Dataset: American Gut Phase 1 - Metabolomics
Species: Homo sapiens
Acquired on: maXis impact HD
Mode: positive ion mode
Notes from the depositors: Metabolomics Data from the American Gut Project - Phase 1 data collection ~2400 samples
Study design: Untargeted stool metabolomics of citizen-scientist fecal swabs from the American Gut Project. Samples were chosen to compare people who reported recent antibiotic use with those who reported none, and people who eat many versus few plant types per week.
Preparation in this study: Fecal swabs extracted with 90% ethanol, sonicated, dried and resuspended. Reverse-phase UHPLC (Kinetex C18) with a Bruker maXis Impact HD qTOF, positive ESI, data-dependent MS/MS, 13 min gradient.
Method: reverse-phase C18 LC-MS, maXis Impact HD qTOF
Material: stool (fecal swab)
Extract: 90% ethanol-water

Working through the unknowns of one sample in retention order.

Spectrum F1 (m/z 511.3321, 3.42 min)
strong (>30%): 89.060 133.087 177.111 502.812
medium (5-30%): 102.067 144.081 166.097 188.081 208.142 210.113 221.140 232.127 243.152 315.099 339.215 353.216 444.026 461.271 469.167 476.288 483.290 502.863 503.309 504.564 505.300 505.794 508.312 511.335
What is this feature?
By mass alone: 166.097 C8H12N3O+, 144.081 C10H10N+, 89.060 C4H9O2+. Often a marker: 89.060 (polyethylene glycol unit); isomers are possible. No formula scored well. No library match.

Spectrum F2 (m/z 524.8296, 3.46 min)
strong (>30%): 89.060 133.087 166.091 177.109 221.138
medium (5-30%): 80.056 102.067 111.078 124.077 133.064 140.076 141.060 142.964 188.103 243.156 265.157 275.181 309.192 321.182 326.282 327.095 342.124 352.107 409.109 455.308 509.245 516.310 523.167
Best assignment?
By mass alone: 133.087 C6H13O3+, 89.060 C4H9O2+. Often a marker: 133.087 (polyethylene glycol unit), 89.060 (polyethylene glycol unit); isomers are possible. No formula scored well. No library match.

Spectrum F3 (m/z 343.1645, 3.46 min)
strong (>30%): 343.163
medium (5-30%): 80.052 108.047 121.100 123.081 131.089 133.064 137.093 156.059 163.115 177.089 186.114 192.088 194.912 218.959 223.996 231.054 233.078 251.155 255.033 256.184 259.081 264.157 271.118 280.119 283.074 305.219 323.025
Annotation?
Ion formula probably C17H24N2NaO4+. Another ion of the same compound would help confirm this.

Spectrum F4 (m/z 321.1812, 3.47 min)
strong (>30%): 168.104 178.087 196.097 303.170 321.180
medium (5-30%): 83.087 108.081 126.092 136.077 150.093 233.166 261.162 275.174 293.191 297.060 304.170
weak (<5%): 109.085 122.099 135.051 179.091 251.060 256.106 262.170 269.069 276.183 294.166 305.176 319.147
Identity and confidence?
Ion formula probably C17H25N2O4+. This scan alone may not settle the call.

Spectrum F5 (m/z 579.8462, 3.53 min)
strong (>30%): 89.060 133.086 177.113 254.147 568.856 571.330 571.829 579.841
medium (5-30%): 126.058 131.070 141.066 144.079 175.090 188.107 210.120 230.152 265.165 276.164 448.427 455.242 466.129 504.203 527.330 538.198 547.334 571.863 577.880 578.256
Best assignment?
By mass alone: 133.086 C6H13O3+, 89.060 C4H9O2+. Often a marker: 133.086 (polyethylene glycol unit), 89.060 (polyethylene glycol unit); isomers are possible. No formula scored well. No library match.

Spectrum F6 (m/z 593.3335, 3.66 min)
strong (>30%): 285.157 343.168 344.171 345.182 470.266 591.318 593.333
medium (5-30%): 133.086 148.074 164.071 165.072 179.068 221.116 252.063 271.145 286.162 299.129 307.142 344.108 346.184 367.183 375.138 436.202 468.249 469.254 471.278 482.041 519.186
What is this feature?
Likely formula C33H44N4O6 ([M+H]+, ion C33H45N4O6+). Likely class: Tetrapyrroles and derivatives.
Possible structures for C33H44N4O6 [M+H]+ (probability): 47% Urobilinogen, CCC1=C(C)C(Cc2[nH]c(Cc3[nH]c(CC4NC(=O)C(C)=C4CC)c(C)c3CCC(=O)O)c(CCC(=O)O)c2C)NC1=O; 4% CCC1=C(C)C(CC2=C(C)C(CCC(=O)O)C(=Cc3[nH]c(CC4=C(CC)C(C)C(=O)N4)c(C)c3CCC(=O)O)N2)NC1=O; 49% not listed
Peak formulas, by exact mass: m/z 164.071 C9H10NO2+; m/z 179.068 C8H9N3O2+•; m/z 221.116 C13H17O3+; m/z 271.145 C16H19N2O2+; m/z 285.157 C14H23NO5+•; m/z 307.142 C19H19N2O2+; m/z 343.168 C24H23O2+; m/z 344.171 C19H24N2O4+•; m/z 367.183 C18H27N2O6+; m/z 436.202 C30H28O3+•; m/z 468.249 C26H34N3O5+; m/z 469.254 C26H35N3O5+•; m/z 471.278 C31H37NO3+•; m/z 593.333 C33H45N4O6+ (precursor)

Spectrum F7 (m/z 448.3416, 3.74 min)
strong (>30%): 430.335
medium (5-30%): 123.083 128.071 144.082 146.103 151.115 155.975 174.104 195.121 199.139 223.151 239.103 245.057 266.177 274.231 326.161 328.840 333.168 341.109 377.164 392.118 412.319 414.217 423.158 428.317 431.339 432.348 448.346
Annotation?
Ion formula probably C27H46NO4+.

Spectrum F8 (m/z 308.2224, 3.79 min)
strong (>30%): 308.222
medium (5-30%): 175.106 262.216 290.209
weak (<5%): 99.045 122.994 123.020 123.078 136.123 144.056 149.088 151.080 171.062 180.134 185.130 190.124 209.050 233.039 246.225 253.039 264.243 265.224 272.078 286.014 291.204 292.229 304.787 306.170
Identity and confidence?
Likely formula C18H29NO3 ([M+H]+, ion C18H30NO3+).

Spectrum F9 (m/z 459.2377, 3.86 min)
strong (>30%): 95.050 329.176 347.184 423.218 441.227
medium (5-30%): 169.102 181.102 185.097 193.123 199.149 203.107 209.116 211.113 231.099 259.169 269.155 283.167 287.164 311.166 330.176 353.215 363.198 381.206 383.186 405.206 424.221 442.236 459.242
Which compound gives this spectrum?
Ion formula probably C26H35O7+.
Peak formulas, by exact mass: m/z 181.102 C14H13+; m/z 193.123 C12H17O2+; m/z 199.149 C15H19+; m/z 203.107 C13H15O2+; m/z 209.116 C12H17O3+; m/z 259.169 C17H23O2+; m/z 269.155 C18H21O2+; m/z 283.167 C19H23O2+; m/z 287.164 C18H23O3+; m/z 347.184 C20H27O5+; m/z 381.206 C24H29O4+; m/z 383.186 C23H27O5+; m/z 405.206 C26H29O4+; m/z 423.218 C26H31O5+; m/z 441.227 C26H33O6+; m/z 442.236 C26H34O6+•; m/z 459.242 C26H35O7+ (precursor)

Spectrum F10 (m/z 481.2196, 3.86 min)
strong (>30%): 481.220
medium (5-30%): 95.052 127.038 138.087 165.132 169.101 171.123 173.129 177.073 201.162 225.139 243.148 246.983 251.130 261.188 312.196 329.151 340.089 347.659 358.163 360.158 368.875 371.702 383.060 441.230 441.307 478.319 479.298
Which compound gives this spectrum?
Ion formula probably C26H34NaO7+. Another ion of the same compound would help confirm this.

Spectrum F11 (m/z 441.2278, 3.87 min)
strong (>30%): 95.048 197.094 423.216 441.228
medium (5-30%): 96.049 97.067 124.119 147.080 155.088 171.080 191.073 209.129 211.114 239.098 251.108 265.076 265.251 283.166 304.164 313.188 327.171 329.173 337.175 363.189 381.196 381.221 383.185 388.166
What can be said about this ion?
Ion formula probably C26H33O6+. Another ion of the same compound would help confirm this.

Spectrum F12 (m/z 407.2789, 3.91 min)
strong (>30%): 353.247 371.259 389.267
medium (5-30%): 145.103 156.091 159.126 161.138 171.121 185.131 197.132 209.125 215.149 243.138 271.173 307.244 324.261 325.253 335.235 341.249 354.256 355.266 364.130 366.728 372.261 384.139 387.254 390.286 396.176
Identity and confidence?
[M+H]+ of C24H38O5; best candidate, uncertain: 3-alpha-7-beta-12-keto, CC(CCC(=O)O)C1CCC2C3C(O)CC4CC(O)CCC4(C)C3CC(=O)C12C. Likely class: Steroids and steroid derivatives.
Possible structures for C24H38O5 [M+H]+ (probability): 54% 3-alpha-7-beta-12-keto, CC(CCC(=O)O)C1CCC2C3C(O)CC4CC(O)CCC4(C)C3CC(=O)C12C; 5% 3alpha,12beta-Dihydroxy-11-oxo-5beta-cholan-24-oic Acid, CC(CCC(=O)O)C1CCC2C3CCC4CC(O)CCC4(C)C3C(=O)C(O)C12C; 4% CC(CCC(=O)O)C1CC(=O)C2C3CCC4CC(O)CCC4(C)C3CC(O)C12C; 37% not listed
Peak formulas, by exact mass: m/z 197.132 C15H17+; m/z 325.253 C23H33O+; m/z 335.235 C24H31O+; m/z 341.249 C23H33O2+; m/z 353.247 C24H33O2+; m/z 354.256 C24H34O2+•; m/z 371.259 C24H35O3+; m/z 389.267 C24H37O4+

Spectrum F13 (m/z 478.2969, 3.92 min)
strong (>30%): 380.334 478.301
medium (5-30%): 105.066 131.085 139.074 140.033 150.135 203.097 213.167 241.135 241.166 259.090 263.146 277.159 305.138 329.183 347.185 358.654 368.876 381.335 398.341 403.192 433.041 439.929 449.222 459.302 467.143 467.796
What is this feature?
Precursor loses SO3 to 398.341. By mass alone: 131.085 C10H11+. No formula scored well. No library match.

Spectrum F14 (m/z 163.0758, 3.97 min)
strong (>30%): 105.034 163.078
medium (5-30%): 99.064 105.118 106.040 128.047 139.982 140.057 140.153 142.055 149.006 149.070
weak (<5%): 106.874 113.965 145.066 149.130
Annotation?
Tentative formulas, best first: C10H11O2+, score 0.56. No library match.

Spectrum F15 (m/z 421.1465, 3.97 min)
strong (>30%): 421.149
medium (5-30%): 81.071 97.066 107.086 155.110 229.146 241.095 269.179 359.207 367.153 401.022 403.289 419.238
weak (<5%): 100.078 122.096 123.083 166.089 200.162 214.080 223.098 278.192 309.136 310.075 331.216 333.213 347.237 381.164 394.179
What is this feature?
By mass alone: 122.096 C8H12N+, 107.086 C8H11+. No formula scored well. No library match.

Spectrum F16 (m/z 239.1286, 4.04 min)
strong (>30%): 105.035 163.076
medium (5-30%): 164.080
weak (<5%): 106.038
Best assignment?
Ion formula probably C13H19O4+. This scan alone may not settle the call.

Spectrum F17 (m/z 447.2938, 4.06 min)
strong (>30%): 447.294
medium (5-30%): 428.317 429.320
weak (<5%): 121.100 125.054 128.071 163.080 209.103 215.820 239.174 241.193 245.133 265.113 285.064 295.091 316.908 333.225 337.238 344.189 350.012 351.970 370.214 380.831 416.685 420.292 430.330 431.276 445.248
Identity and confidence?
Ion formula probably C21H44NaO8+. Another ion of the same compound would help confirm this.

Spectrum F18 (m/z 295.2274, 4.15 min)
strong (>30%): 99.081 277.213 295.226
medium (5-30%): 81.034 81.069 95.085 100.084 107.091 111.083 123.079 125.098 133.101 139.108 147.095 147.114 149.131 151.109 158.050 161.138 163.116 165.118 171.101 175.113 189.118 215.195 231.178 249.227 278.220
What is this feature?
The ion is C18H31O3+.

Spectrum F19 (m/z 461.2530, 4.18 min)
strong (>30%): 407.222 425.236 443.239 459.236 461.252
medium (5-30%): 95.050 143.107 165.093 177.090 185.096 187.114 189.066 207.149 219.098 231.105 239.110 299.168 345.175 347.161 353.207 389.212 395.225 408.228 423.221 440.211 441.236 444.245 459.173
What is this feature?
Ion formula probably C26H37O7+.
